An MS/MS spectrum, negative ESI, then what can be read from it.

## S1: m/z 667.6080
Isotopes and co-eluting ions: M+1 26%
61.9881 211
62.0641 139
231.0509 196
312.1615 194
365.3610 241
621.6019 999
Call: The ion is C41H80NO5-. What was isolated is the M+1 isotope of that ion. It comes off at 1328 s. Collision energy 30.

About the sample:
MS platform: Thermo Q Exactive Orbitrap
This injection: run type: pooled QC; method: negative mode; material: Heart; genotype: WT; treatment: Control Diet; chromatography: Reversed phase; Imtakt Cadenza CD-C18 (150 x 2.1mm, 3um)
Study: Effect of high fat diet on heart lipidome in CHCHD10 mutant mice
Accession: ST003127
